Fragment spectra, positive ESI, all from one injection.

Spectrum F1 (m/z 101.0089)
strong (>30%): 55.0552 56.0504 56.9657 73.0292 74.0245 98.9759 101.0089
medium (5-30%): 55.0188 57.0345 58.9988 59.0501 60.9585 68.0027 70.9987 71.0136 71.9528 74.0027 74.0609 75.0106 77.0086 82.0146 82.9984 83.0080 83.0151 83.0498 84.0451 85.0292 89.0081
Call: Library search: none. No confident formula. Losses from the precursor: CH2O to 70.9987, C2H2O to 58.9988. Energy setting: 27.5.

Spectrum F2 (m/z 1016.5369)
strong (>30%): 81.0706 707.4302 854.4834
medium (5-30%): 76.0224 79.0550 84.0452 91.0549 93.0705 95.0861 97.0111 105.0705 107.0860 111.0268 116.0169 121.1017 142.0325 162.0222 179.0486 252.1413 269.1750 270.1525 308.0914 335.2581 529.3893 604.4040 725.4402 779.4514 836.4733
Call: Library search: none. No confident formula. Losses from the precursor: C6H12O6 to 836.4733. By mass alone: 121.1017 C9H13+, 107.0860 C8H11+, 105.0705 C8H9+, 95.0861 C7H11+, 93.0705 C7H9+, 91.0549 C7H7+. Commonly read as 91.0549 (benzyl or tropylium), though other structures fit. Energy setting: 27.5.

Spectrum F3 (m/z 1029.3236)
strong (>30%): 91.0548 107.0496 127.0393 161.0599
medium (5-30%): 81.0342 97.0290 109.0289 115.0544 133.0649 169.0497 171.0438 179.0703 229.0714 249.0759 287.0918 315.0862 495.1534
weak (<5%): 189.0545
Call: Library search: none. No confident formula. By mass alone: 127.0393 C6H7O3+, 115.0544 C9H7+, 109.0289 C6H5O2+, 107.0496 C7H7O+, 97.0290 C5H5O2+, 91.0548 C7H7+, 81.0342 C5H5O+. Commonly read as 91.0548 (benzyl or tropylium), though other structures fit. Energy setting: 27.5.

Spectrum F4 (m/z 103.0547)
strong (>30%): 103.0547 [C8H7+ (precursor)]
medium (5-30%): 53.0395 [C4H5+] 77.0394 [C6H5+] 95.0497
weak (<5%): 51.0238 [C4H3+] 56.9655 57.0537 81.0342
Call: Best ion formula, uncertain: C8H7+. The call may need more than this one scan. Confidence 0.72. Energy setting: 27.5.

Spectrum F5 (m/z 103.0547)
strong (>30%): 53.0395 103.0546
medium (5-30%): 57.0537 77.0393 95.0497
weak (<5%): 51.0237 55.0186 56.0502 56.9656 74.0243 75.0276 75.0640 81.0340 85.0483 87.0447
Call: Ion formula C8H7+; adduct and structure open. Energy setting: 27.5.

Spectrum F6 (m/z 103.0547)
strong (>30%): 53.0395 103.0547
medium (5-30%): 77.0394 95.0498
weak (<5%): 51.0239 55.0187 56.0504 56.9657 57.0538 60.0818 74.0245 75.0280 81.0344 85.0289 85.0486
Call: Best ion formula, uncertain: C8H7+. The call may need more than this one scan. Energy setting: 27.5.

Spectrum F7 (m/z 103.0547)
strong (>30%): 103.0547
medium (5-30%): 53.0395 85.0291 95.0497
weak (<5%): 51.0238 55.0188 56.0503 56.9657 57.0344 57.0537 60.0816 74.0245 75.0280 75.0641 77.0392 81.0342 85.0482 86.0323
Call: Best ion formula, uncertain: C8H7+. The call may need more than this one scan. Energy setting: 27.5.

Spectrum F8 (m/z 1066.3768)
strong (>30%): 107.0496 [C7H7O+] 109.0288 [C6H5O2+] 127.0391 [C6H7O3+] 289.0917 [C12H17O8+]
medium (5-30%): 81.0342 [C5H5O+] 97.0289 [C5H5O2+] 169.0496 [C8H9O4+] 229.0707 [C10H13O6+] 271.0812 [C12H15O7+]
weak (<5%): 139.0390 [C7H7O3+]
Call: [M+NH4]+ of C49H60O25; a weak lead is CC(=O)OCC1OC(OC(CC(=O)OCc2ccc(OC3OC(CO)C(O)C(O)C3O)cc2)(Cc2ccccc2)C(=O)OCc2ccc(OC3OC(CO)C(O)C(O)C3O)cc2)C(OC(C)=O)C(OC(C)=O)C1O or something close to it. Likely class: Organooxygen compounds. Confidence 0.52. Energy setting: 27.5.
Chance of each structure for C49H60O25 [M+NH4]+: CC(=O)OCC1OC(OC(CC(=O)OCc2ccc(OC3OC(CO)C(O)C(O)C3O)cc2)(Cc2ccccc2)C(=O)OCc2ccc(OC3OC(CO)C(O)C(O)C3O)cc2)C(OC(C)=O)C(OC(C)=O)C1O 0.18 | CC(=O)OCC1OC(OC(CC(=O)OCc2ccc(OC3OC(CO)C(O)C(O)C3O)cc2)(Cc2ccccc2)C(=O)OCc2ccc(OC3OC(CO)C(O)C(O)C3O)cc2)C(OC(C)=O)C(O)C1OC(C)=O 0.06 | something else 0.76

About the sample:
Source given for the study: Arundina graminifolia
Instrument: Q Exactive
Dataset: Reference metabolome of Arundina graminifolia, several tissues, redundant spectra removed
